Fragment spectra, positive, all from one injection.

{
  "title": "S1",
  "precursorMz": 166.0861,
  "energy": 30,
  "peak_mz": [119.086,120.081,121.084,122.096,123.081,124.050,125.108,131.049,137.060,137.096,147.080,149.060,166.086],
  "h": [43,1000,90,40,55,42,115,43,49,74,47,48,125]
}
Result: [M+H]+ of C9H11NO2, probably Phenylalanine, NC(Cc1ccccc1)C(=O)O. Class: Carboxylic acids and derivatives. (p = 0.89). RT 20.9 min.
Fragment ions: 166.086 C9H12NO2+ (precursor); 149.060 C9H9O2+ (NH3 lost); 137.060 C8H9O2+ (CH3N lost); 131.049 C9H7O+ (H2O + NH3 lost); 123.081 C8H11O+ (HNCO lost); 122.096 C8H12N+ (CO2 lost); 120.081 C8H10N+ phenylalanine immonium
Possible structures for C9H11NO2 [M+H]+ (probability): Phenylalanine, NC(Cc1ccccc1)C(=O)O, p=89%; not listed, p=11%

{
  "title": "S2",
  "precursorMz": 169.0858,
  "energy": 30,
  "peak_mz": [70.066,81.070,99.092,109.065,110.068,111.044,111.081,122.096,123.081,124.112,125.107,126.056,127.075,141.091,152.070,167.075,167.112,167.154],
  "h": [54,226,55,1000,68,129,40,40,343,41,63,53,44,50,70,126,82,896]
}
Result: Precursor loses CH2O2 to 123.081, C2H4O2 to 109.065. Fragments with one fitting formula: 141.091 C8H13O2+, 123.081 C8H11O+, 111.044 C6H7O2+, 109.065 C7H9O+, 99.092 C5H11N2+, 81.070 C6H9+. RT 20.9 min.

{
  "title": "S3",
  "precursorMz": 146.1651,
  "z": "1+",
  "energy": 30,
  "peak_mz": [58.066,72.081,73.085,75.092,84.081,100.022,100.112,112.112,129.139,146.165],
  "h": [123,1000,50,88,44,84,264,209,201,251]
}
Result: Likely spermidine, NCCCCNCCCN or a close isomer (C7H19N3, [M+H]+). Class: Organonitrogen compounds. (p = 0.84). RT 20.9 min.
Fragment ions: 146.165 C7H20N3+ (precursor); 129.139 C7H17N2+ (NH3 lost); 100.112 C6H14N+ (CH6N2 lost); 75.092 C3H11N2+ (C4H9N lost); 72.081 C4H10N+ (C3H10N2 lost); 58.066 C3H8N+ (C4H12N2 lost)
Possible structures for C7H19N3 [M+H]+ (probability): spermidine, NCCCCNCCCN, p=47%; not listed, p=53%

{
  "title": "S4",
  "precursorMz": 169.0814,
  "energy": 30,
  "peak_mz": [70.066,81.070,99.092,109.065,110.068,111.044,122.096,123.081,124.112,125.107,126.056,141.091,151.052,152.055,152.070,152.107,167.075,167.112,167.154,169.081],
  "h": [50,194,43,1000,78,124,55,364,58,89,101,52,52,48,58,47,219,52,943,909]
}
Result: Fragments with one fitting formula: 122.096 C8H12N+, 81.070 C6H9+. The spectrum may be mixed. RT 21.0 min.

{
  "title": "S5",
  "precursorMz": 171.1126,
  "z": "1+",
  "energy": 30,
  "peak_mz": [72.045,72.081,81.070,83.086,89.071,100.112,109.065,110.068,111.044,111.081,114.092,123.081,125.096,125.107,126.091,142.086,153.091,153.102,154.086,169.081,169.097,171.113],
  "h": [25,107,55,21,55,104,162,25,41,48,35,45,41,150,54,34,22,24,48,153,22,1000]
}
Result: C8H15N2O2+; most likely C8H14N2O2 as [M+H]+. No structure assigned. (p = 0.84). RT 21.0 min.
Fragment ions: 171.113 C8H15N2O2+ (precursor); 154.086 C8H12NO2+ (NH3 lost); 153.102 C8H13N2O+ (H2O lost); 142.086 C7H12NO2+ (CH3N lost); 126.091 C7H12NO+ (CH3NO lost); 125.107 C7H13N2+ (CH2O2 lost); 114.092 C6H12NO+ (C2H3NO lost); 111.081 C7H11O+ (CH4N2O lost); 111.044 C6H7O2+ (C2H8N2 lost); 109.065 C7H9O+ (CH6N2O lost); 100.112 C6H14N+ (C2HNO2 lost); 89.071 C3H9N2O+ (C5H6O lost); 83.086 C6H11+ (C2H4N2O2 lost); 81.070 C6H9+ (C2H6N2O2 lost); 72.081 C4H10N+ (C4H5NO2 lost); 72.045 C3H6NO+ (C5H9NO lost)
Possible structures for C8H14N2O2 [M+H]+ (probability): 2-methyl-5-propan-2-yl-2,5-dihydropyrazine-3,6-diol, CC1N=C(O)C(C(C)C)N=C1O, p=16%; 1,5-diazecane-2,6-dione, O=C1CCCCNC(=O)CCN1, p=3%; not listed, p=81%

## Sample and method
Sample origin: Mus musculus gut microbiota
Acquired on: Thermo Q Exactive Orbitrap
Sample metadata: time: 24 h; dose: 4 g/L; method: HILIC positive mode; material: culture medium of fecal microbiota; treatment: 13C-inulin; matrix: Media
Study: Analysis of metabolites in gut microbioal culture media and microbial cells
